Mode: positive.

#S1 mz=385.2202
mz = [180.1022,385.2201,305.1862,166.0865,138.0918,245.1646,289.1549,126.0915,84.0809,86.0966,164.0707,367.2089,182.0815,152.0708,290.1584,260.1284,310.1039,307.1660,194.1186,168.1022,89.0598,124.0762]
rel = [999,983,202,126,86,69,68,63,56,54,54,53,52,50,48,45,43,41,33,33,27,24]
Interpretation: Tentative composition C18H34NaO7+. This ion alone may not settle the call. Much of the strong signal is not assigned to this ion. Elutes at 3.0 min.

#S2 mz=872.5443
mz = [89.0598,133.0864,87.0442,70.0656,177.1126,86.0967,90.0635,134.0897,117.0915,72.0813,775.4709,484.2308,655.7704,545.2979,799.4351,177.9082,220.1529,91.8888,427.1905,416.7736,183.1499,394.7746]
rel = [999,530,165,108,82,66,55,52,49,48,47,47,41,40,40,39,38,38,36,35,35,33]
ion = ["C4H9O2+ (*CCOCCO)","C6H13O3+ (*CCOCCOCCO)","C4H7O2+","","C8H17O4+ (*CCOCCOCCOCCO)","","","","C6H13O2+","","C36H71O17+ (loss of C2H11NO3)","","","","","","","","","","",""]
Interpretation: [M+NH4]+ of C38H78O20, probably OCCOCCOCCOCCOCCOCCOCCOCCOCCOCCOCCOCCOCCOCCOCCOCCOCCOCCOCCO. Class: Organooxygen compounds. Elutes at 3.1 min.
Chance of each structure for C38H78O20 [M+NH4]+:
- OCCOCCOCCOCCOCCOCCOCCOCCOCCOCCOCCOCCOCCOCCOCCOCCOCCOCCOCCO: 70%
- not listed: 30%

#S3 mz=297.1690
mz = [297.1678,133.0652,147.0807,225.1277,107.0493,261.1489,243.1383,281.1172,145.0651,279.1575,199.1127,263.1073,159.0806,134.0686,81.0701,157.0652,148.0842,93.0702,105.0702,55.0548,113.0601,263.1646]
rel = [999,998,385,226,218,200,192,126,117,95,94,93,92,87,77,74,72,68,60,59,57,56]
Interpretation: Losses from the precursor: 2 H2O to 261.1489, 3 H2O to 243.1383. Tentative formulas, best first: C16H25O5+, score 0.77. Top candidate: [M+H]+ of C16H24O5. Under C16H25O5+: assigned ions: 261.1489 C16H21O3+, 243.1383 C16H19O2+, 225.1277 C16H17O+, 199.1127 C14H15O+, 159.0806 C11H11O+, 157.0652 C11H9O+, 147.0807 C10H11O+, 145.0651 C10H9O+, 133.0652 C9H9O+, 113.0601 C6H9O2+, 107.0493 C7H7O+, 105.0702 C8H9+, 93.0702 C7H9+, 81.0701 C6H9+, 55.0548 C4H7+. Elutes at 3.1 min.

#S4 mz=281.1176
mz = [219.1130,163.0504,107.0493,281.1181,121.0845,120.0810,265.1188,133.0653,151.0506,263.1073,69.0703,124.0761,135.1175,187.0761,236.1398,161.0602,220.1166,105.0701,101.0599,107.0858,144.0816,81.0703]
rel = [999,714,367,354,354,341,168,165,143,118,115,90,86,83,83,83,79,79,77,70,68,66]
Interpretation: Losses from the precursor: H2O to 263.1073. Fragments with one fitting formula: 144.0816 C10H10N+, 124.0761 C7H10NO+, 120.0810 C8H10N+, 107.0858 C8H11+, 107.0493 C7H7O+, 105.0701 C8H9+, 101.0599 C5H9O2+, 81.0703 C6H9+, 69.0703 C5H9+. Commonly read as 120.0810 (phenylalanine immonium), though other structures fit. Elutes at 3.1 min.

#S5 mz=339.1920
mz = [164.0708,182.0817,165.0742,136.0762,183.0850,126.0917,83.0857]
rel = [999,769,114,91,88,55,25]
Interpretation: Tentative formulas, best first: C17H27N2O5+, score 0.81. Top candidate: [M+H]+ of C17H26N2O5. Under C17H27N2O5+: fragment formulas: 182.0817 C9H12NO3+, 164.0708 C9H10NO2+, 136.0762 C8H10NO+, 126.0917 C7H12NO+. Elutes at 3.1 min.

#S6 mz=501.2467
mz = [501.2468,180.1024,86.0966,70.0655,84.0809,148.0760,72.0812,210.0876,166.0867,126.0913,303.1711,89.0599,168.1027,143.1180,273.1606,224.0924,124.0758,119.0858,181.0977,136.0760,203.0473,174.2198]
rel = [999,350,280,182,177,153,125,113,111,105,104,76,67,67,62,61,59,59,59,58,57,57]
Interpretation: Fragments with one fitting formula: 168.1027 C9H14NO2+, 166.0867 C9H12NO2+, 143.1180 C7H15N2O+, 136.0760 C8H10NO+, 126.0913 C7H12NO+, 124.0758 C7H10NO+, 119.0858 C9H11+, 89.0599 C4H9O2+, 86.0966 C5H12N+, 84.0809 C5H10N+, 72.0812 C4H10N+, 70.0655 C4H8N+. Commonly read as 136.0760 (tyrosine immonium), 89.0599 (polyethylene glycol unit), 86.0966 (leucine or isoleucine immonium), though other structures fit. Elutes at 3.1 min.

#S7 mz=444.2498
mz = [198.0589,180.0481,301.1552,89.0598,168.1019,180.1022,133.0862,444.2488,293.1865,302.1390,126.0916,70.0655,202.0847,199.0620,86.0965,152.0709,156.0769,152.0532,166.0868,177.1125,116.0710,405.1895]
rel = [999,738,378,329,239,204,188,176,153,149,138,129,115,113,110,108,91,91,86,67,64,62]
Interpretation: Fragments with one fitting formula: 166.0868 C9H12NO2+, 156.0769 C6H10N3O2+, 152.0709 C8H10NO2+, 133.0862 C6H13O3+, 126.0916 C7H12NO+, 116.0710 C5H10NO2+, 89.0598 C4H9O2+, 86.0965 C5H12N+, 70.0655 C4H8N+. Commonly read as 133.0862 (polyethylene glycol unit), 89.0598 (polyethylene glycol unit), though other structures fit. Elutes at 3.1 min.

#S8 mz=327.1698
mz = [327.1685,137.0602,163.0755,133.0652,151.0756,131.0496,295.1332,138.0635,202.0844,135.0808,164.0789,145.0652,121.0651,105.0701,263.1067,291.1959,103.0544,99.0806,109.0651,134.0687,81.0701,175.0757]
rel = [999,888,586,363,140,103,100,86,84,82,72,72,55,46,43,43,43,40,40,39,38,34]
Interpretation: Fragments with one fitting formula: 137.0602 C8H9O2+, 135.0808 C9H11O+, 121.0651 C8H9O+, 105.0701 C8H9+. Tentative formulas, best first: C19H23N2O3+, score 0.14. Elutes at 3.1 min.

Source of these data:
Sample origin: Homo sapiens
Acquired on: Q Exactive
Preparation in this study: Feces extracted with methanol-water (1:1), sulfadimethoxine internal standard; reverse phase C18 LC, Q Exactive, electrospray positive mode.
Run details: extract: methanol-water (1:1); method: Q Exactive, C18 reverse phase, positive mode; material: feces; material form: aqueous; treatment: vegan diet
Study: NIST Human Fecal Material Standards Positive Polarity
